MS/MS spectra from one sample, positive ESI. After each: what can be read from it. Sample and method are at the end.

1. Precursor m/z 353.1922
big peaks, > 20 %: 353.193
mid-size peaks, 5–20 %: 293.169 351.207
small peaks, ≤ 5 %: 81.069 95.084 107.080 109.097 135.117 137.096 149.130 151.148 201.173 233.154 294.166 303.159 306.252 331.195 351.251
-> Ion formula probably C17H30NaO6+. This scan alone may not settle the call. RT 5.6 min.

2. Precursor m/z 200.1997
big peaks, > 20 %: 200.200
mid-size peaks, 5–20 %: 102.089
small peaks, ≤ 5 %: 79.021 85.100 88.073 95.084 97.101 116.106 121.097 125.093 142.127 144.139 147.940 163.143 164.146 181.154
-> Ion formula C12H26NO+; adduct and structure open. This scan alone may not settle the call. RT 5.6 min.

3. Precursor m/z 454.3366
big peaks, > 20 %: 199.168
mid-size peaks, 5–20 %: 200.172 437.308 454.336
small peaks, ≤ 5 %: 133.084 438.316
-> Ion formula probably C22H48NO8+. The call may need more than this one scan. RT 5.6 min.

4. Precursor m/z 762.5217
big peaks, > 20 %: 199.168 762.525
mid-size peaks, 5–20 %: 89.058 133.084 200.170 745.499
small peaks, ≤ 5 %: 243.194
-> [M+NH4]+ of C36H72O15, probably CCCCCCCCCC(=O)OCCOCCOCCOCCOCCOCCOCCOCCOCCOCCOCCOCCOCCO. Class: Fatty Acyls. Confidence 0.73. RT 5.7 min.
Chance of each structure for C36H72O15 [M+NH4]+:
  CCCCCCCCCC(=O)OCCOCCOCCOCCOCCOCCOCCOCCOCCOCCOCCOCCOCCO (0.73)
  something else (0.27)
Annotated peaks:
  m/z 199.168 C12H23O2+ (*CCOC(=O)CCCCCCCCC)
  m/z 762.525 precursor

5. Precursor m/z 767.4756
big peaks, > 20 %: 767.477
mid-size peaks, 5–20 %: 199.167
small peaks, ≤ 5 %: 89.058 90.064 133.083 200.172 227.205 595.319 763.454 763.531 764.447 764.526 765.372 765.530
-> Ion formula probably C36H72NaO15+. This scan alone may not settle the call. RT 5.7 min.

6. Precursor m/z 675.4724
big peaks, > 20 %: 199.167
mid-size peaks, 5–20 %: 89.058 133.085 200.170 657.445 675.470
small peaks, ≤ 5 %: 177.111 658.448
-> Ion formula probably C32H68NO13+. What was isolated is the M+1 isotope of that ion. RT 5.7 min.

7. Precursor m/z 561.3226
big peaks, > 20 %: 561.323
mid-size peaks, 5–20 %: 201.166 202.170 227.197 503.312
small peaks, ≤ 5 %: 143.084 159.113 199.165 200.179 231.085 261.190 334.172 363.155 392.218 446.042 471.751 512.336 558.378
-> Ion formula probably C26H50NaO11+. This scan alone may not settle the call. RT 5.7 min.

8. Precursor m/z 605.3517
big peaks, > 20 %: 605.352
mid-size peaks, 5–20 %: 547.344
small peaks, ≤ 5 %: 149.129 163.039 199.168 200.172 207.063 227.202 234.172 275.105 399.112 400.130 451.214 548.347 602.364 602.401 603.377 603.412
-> Ion formula C28H54NaO12+; adduct and structure open. This scan alone may not settle the call. RT 5.7 min.

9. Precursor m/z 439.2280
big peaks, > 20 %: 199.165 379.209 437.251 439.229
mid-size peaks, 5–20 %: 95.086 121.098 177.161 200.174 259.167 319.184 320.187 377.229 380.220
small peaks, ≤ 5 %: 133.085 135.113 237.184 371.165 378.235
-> Ion C21H36NaO8+, likely [M+Na]+ of C21H36O8; structure open. RT 5.7 min.

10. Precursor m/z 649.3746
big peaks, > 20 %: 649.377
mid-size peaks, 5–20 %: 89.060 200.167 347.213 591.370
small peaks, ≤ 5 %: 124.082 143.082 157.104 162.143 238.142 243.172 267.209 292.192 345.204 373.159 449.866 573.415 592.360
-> Ion formula probably C30H58NaO13+. This scan alone may not settle the call. RT 5.7 min.

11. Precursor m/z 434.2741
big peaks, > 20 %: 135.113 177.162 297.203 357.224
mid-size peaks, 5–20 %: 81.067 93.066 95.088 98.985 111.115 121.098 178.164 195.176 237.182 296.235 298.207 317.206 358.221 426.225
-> Ion formula C21H40NO8+; adduct and structure open. This scan alone may not settle the call. RT 5.7 min.

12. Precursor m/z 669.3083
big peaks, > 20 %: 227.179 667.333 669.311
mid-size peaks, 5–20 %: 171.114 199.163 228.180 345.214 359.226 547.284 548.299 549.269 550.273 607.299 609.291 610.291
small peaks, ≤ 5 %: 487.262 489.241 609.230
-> Ion formula probably C31H50NaO14+. This scan alone may not settle the call. RT 5.8 min.

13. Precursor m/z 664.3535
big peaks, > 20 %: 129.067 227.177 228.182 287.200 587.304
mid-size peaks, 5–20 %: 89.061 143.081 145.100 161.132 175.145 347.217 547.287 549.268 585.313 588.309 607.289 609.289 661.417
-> Ion formula probably C31H54NO14+. Another ion of the same compound would help confirm this. Some main peaks are unassigned, so the spectrum may be mixed. RT 5.8 min.

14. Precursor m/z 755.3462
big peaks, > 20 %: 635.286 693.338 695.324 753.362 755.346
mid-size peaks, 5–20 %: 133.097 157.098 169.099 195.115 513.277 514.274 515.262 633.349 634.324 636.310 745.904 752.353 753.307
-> Mass differences fit C2H4O2 to 695.324. No confident formula. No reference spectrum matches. RT 5.8 min.

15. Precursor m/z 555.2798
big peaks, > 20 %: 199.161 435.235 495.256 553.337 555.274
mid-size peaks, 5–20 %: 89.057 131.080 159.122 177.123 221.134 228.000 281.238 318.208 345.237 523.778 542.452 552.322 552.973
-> Mass differences fit C2H4O2 to 495.256. No confident formula. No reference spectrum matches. RT 5.8 min.

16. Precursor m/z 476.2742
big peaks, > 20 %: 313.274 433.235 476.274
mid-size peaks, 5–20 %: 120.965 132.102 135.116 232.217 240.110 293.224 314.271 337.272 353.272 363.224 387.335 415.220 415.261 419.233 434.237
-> Ion formula C21H44NNaO7P+; adduct and structure open. RT 5.8 min.

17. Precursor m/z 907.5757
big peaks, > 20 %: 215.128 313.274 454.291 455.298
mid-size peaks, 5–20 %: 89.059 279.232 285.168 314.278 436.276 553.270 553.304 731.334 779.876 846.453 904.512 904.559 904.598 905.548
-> Ion formula probably C42H89N2O14P2+. Confidence 0.62. RT 5.8 min.
Annotated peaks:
  m/z 89.059 C4H9O2+
  m/z 215.128 C11H19O4+
  m/z 279.232 C18H31O2+
  m/z 285.168 C15H25O5+
  m/z 454.291 C21H45NO7P+

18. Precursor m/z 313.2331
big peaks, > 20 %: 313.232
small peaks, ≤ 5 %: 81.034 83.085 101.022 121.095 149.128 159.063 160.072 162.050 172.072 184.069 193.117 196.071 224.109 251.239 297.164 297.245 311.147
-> Ion formula probably C16H34NaO4+. Another ion of the same compound would help confirm this. RT 5.9 min.

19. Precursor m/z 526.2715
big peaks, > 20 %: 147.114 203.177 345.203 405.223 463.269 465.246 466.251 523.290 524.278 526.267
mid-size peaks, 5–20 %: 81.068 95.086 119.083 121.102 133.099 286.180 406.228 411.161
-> Fragments with one fitting formula: 95.086 C7H11+. No confident formula. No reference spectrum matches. RT 5.9 min.

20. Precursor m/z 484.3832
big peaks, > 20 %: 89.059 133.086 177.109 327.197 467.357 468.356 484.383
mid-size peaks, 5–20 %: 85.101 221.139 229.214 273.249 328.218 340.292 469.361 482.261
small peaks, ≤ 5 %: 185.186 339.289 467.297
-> Ion formula probably C24H54NO8+. This scan alone may not settle the call. Confidence 0.73. RT 5.9 min.
Chance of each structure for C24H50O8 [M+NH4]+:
  CCCCCCCCCCOCCOCCOCCOCCOCCOCCOCCO (0.27)
  CCCCCCCCCCC(O)COCCOCCOCCOCCOCCOCCO (0.04)
  something else (0.69)
Annotated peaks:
  m/z 85.101 C6H13+
  m/z 89.059 C4H9O2+
  m/z 133.086 C6H13O3+
  m/z 221.139 C10H21O5+
  m/z 339.289 C21H39O3+
  m/z 467.357 C24H51O8+ (loss of NH3)
  m/z 484.383 precursor

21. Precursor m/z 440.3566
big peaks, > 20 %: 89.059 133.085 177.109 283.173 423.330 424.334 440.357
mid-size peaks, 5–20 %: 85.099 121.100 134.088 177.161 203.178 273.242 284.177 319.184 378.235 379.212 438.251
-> Ion C22H50NO7+, likely [M+NH4]+ of C22H46O7; structure open. Class: Organooxygen compounds. This scan alone may not settle the call. Confidence 0.90. RT 5.9 min.
Chance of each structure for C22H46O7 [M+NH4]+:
  CCCCCCCCCCOCCOCCOCCOCCOCCOCCO (0.37)
  CCCCCCCCC(C)OCCOCCOCCOCCOCCOCCO (in silico) (0.04)
  CCCCCC(CCC)COCCOCCOCCOCCOCCOCCO (0.04)
  something else (0.55)
Annotated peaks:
  m/z 89.059 C4H9O2+
  m/z 121.100 C9H13+
  m/z 203.178 C15H23+
  m/z 283.173 C12H27O7+
  m/z 423.330 C22H47O7+ (loss of NH3)
  m/z 440.357 precursor

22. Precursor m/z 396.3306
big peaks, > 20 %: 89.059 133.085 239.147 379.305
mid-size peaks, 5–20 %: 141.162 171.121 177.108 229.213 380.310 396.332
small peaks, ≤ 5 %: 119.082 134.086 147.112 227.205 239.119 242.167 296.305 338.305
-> [M+NH4]+ of C20H42O6; a weak lead is 2-[2-[2-[2-(2-decoxyethoxy)ethoxy]ethoxy]ethoxy]ethanol, CCCCCCCCCCOCCOCCOCCOCCOCCO or something close to it. Class: Organooxygen compounds. This scan alone may not settle the call. Confidence 0.51. RT 5.9 min.
Chance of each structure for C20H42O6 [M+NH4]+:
  2-[2-[2-[2-(2-decoxyethoxy)ethoxy]ethoxy]ethoxy]ethanol, CCCCCCCCCCOCCOCCOCCOCCOCCO (0.51)
  CCCCC(C)CCCCOCCOCCOCCOCCOCCO (0.06)
  CCCCCC(CCC)COCCOCCOCCOCCOCCO (0.04)
  something else (0.39)
Annotated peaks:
  m/z 89.059 C4H9O2+
  m/z 133.085 C6H13O3+
  m/z 239.147 C10H23O6+
  m/z 379.305 C20H43O6+ (loss of NH3)
  m/z 396.332 precursor

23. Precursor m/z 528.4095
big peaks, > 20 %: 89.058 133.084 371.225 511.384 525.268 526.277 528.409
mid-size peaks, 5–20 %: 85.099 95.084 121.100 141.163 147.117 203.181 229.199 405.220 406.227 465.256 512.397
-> Ion formula C26H58NO9+; adduct and structure open. RT 6.0 min.

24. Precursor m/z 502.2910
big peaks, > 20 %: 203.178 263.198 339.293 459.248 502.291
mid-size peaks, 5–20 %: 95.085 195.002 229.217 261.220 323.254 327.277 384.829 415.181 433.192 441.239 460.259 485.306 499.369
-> Tentatively the lipid LPE 18:1 (C23H46NO7P, [M+Na]+). Confidence 0.60. RT 6.0 min.
Annotated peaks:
  m/z 95.085 C7H11+
  m/z 195.002 C3H9NaO6P+
  m/z 203.178 C15H23+
  m/z 263.198 C15H28NaO2+
  m/z 323.254 C18H36NaO3+
  m/z 441.239 C21H39NaO6P+ (loss of C2H7NO)
  m/z 459.248 C21H41NaO7P+ (loss of C2H5N)
  m/z 502.291 precursor

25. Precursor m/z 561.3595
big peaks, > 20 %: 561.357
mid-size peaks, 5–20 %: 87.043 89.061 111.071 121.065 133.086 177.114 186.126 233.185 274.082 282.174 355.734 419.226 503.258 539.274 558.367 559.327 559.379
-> Ion formula probably C27H54NaO10+. Another ion of the same compound would help confirm this. RT 6.0 min.

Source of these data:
Species: Homo sapiens
Acquired on: maXis impact HD
This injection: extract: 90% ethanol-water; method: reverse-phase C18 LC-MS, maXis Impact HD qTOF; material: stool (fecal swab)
Dataset: American Gut Phase 1 - Metabolomics
Keywords: human, stool, fecal, metabolome
Accession: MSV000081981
